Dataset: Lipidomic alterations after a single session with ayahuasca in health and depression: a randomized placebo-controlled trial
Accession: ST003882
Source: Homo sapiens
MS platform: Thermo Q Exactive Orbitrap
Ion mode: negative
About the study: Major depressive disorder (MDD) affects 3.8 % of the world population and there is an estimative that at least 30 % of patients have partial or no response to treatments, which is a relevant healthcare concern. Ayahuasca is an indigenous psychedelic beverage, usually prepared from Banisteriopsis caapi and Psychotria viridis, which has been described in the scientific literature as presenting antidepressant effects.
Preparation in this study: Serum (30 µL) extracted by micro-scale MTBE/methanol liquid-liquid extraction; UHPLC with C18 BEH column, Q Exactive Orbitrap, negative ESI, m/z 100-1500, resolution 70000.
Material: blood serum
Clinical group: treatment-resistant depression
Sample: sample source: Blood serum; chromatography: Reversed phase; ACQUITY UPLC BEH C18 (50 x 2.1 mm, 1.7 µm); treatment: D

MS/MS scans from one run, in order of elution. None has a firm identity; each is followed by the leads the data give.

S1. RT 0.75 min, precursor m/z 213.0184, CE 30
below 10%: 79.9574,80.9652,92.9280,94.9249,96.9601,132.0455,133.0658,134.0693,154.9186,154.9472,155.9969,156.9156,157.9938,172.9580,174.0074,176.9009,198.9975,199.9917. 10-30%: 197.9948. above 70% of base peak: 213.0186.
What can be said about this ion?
[M-H]- of C7H7ClN4O2; best candidate, uncertain: 8-chlorotheophylline, Cn1c(=O)c2[nH]c(Cl)nc2n(C)c1=O.

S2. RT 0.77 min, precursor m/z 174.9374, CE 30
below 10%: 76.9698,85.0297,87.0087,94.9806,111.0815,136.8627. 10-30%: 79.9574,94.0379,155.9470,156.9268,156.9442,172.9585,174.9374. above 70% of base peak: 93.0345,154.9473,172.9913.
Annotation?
Losses from the precursor: H2O to 156.9268. No formula scored well. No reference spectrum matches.

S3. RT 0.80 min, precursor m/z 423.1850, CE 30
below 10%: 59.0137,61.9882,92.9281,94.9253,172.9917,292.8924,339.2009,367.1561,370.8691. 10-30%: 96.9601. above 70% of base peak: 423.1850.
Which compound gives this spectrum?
Tentative composition C22H31O6S-. (p = 0.54).
Fragment ions: 59.0137 = C2H3O2-; 96.9601 = HO4S-; 423.1850 = C22H31O6S- (precursor)
